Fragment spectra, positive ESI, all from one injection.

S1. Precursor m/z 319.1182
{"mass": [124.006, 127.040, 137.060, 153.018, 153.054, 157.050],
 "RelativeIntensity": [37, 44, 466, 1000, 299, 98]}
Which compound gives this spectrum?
By mass alone: 157.050 C7H9O4+, 153.054 C8H9O3+, 137.060 C8H9O2+. Candidate ion formulas, none certain: C17H19O6+ 0.26. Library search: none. RT = 202 s

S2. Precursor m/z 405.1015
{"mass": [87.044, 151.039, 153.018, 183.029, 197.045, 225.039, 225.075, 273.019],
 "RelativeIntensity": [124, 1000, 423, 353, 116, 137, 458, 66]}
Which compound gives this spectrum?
Precursor loses C6H12O6 to 225.039. By mass alone: 87.044 C4H7O2+. Candidate ion formulas, none certain: C16H21O12+ 0.46. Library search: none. RT = 204 s

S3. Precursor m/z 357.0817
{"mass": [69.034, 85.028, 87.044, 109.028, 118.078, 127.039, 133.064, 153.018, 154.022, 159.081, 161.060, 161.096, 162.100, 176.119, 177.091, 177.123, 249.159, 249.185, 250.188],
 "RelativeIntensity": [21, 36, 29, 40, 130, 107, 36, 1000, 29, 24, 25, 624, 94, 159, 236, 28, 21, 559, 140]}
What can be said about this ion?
Best ion formula, uncertain: C15H17O10+. RT = 204 s.
Fragment ions: 118.078: C9H10+•; 127.039: C6H7O3+; 153.018: C7H5O4+; 161.096: C11H13O+; 177.091: C11H13O2+

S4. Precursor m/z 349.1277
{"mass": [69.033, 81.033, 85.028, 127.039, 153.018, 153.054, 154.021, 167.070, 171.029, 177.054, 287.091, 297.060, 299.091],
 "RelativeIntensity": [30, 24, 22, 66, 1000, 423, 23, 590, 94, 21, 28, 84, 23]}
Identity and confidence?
Likely formula C18H20O7 ([M+H]+, ion C18H21O7+). RT = 213 s.
Fragment ions: 127.039: C6H7O3+; 153.018: C7H5O4+; 153.054: C8H9O3+; 167.070: C9H11O3+; 171.029: C7H7O5+

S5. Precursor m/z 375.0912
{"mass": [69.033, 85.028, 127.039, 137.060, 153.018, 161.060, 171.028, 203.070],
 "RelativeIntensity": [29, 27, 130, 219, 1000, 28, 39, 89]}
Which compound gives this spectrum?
Likely formula C15H18O11 ([M+H]+, ion C15H19O11+). RT = 215 s.
Fragment ions: 127.039: C6H7O3+; 137.060: C8H9O2+; 153.018: C7H5O4+; 203.070: C12H11O3+

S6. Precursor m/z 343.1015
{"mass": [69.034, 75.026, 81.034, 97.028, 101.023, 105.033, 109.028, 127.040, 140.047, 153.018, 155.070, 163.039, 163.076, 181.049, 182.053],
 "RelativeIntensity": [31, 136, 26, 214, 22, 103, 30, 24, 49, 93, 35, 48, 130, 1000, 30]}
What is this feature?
[M+H-H2O]+ of C15H20O10; a weak lead is COc1cc(C(=O)OCC2OC(O)C(O)C(O)C2O)cc(OC)c1O or something close to it. Class: Tannins. RT = 218 s.
Fragment ions: 97.028: C5H5O2+; 105.033: C7H5O+; 153.018: C7H5O4+; 163.039: C9H7O3+; 163.076: C10H11O2+; 181.049: C9H9O4+
Possible structures (probability): COc1cc(C(=O)OCC2OC(O)C(O)C(O)C2O)cc(OC)c1O as [M+H-H2O]+ (32%); Benzoic acid + 1O, 2MeO, O-Hex, COc1cc(C(=O)OC2OC(CO)C(O)C(O)C2O)cc(OC)c1O as [M+H-H2O]+ (9%); COc1cc2cc(OC)c1OC1OC(COC2=O)C(O)C(O)C1O as [M+H]+ (3%); something else (56%)

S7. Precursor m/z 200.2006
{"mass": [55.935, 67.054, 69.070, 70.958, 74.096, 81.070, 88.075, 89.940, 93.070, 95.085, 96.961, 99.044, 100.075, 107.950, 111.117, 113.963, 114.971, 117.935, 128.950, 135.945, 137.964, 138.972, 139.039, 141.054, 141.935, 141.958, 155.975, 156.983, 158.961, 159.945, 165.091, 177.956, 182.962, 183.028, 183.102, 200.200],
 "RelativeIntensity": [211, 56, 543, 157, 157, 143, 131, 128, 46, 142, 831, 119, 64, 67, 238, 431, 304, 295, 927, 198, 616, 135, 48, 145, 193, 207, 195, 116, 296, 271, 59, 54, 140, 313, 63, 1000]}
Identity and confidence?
Best ion formula, uncertain: C12H26NO+. This spectrum alone may not be enough to confirm it. Some main peaks are unassigned, so the spectrum may be mixed. RT = 221 s

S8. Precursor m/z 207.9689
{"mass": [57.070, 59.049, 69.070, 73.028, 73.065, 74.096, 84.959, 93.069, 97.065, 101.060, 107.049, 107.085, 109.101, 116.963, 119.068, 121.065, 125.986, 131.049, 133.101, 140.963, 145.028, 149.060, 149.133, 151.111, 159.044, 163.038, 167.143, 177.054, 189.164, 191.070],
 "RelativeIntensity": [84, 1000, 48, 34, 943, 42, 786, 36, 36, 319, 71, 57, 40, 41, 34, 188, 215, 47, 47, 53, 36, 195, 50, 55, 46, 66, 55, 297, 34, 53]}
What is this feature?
Formula: undetermined. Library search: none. RT = 223 s

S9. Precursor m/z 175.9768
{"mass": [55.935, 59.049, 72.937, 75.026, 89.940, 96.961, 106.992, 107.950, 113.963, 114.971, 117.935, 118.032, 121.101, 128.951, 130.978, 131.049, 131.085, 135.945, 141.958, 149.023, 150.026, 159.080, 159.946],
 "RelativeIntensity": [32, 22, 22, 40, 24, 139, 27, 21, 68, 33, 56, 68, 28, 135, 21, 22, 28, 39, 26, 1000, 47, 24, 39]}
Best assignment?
Reads as inorganic or metal-containing ion. RT = 223 s

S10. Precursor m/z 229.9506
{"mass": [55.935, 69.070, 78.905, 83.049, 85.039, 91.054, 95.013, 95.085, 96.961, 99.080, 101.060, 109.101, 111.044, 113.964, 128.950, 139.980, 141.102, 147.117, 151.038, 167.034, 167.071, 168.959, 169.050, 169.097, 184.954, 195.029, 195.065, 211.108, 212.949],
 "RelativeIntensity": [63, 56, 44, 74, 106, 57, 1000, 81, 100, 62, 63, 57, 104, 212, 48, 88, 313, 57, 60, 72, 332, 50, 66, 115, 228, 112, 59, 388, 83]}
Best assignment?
Likely iron adduct ion: FeC6H6O6+. This scan alone may not settle the call. RT = 225 s

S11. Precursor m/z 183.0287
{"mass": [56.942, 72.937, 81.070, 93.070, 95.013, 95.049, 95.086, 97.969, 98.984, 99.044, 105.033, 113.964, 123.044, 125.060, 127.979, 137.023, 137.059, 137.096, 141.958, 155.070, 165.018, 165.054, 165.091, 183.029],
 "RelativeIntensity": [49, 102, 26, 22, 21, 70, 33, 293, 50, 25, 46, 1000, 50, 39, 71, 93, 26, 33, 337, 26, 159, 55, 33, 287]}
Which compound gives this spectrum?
Best ion formula, uncertain: C8H7O5+. Some main peaks are unassigned, so the spectrum may be mixed. RT = 225 s

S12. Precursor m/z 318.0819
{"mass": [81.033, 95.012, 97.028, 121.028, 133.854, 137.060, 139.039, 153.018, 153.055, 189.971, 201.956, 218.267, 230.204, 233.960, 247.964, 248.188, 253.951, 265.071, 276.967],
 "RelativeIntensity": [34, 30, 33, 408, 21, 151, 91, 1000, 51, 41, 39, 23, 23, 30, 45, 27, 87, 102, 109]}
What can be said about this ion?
Best ion formula, uncertain: C12H16NO9+. RT = 225 s.
Fragment ions: 121.028: C7H5O2+; 137.060: C8H9O2+; 139.039: C7H7O3+; 153.018: C7H5O4+; 153.055: C8H9O3+

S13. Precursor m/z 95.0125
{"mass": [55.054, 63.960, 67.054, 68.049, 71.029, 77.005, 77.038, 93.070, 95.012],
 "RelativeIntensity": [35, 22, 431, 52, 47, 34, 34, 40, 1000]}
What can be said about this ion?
Composition C5H3O2+; not identified further. Another ion of the same compound would help confirm this. RT = 228 s

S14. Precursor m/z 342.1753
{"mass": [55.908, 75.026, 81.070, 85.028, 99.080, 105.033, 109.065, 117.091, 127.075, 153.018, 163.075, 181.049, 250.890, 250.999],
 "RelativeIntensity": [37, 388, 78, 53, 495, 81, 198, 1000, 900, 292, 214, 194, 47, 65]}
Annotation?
Likely formula C13H24O9 ([M+NH4]+, ion C13H28NO9+). RT = 229 s.
Fragment ions: 81.070: C6H9+; 85.028: C4H5O2+; 99.080: C6H11O+; 105.033: C7H5O+; 109.065: C7H9O+; 117.091: C6H13O2+; 127.075: C7H11O2+; 153.018: C7H5O4+; 163.075: C10H11O2+; 181.049: C9H9O4+

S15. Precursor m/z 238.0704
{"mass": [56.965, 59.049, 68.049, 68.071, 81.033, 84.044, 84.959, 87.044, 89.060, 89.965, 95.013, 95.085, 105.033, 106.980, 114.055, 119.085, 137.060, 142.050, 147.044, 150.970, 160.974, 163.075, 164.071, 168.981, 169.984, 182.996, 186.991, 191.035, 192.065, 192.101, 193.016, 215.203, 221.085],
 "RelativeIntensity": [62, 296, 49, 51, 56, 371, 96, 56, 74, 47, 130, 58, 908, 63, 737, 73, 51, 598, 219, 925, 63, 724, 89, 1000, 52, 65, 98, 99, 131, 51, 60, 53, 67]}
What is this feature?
Best ion formula, uncertain: C11H12NO5+. This spectrum alone may not be enough to confirm it. RT = 230 s.
Fragment ions: 59.049: C3H7O+; 68.049: C4H6N+; 81.033: C5H5O+; 84.044: C4H6NO+; 87.044: C4H7O2+; 95.013: C5H3O2+; 105.033: C7H5O+; 114.055: C5H8NO2+; 119.085: C9H11+; 137.060: C8H9O2+; 142.050: C6H8NO3+ (loss of C5H4O2); 147.044: C9H7O2+ (loss of C2H5NO3); 163.075: C10H11O2+ (loss of CHNO3); 164.071: C9H10NO2+ (loss of C2H2O3); 191.035: C10H7O4+ (loss of CH5NO); 192.065: C10H10NO3+ (loss of CH2O2)
Possible structures for C11H11NO5 [M+H]+ (probability): O=C(CN1C(=O)CCC1C(=O)O)c1ccco1 (46%); something else (54%)

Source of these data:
Listed for the study as a whole: Aspergillaceae sp., Meruliaceae sp.
Mass spectrometer: Q Exactive Plus
Sample metadata: extract: 50/50 methanol/water; material: unwetted wood shavings
Title: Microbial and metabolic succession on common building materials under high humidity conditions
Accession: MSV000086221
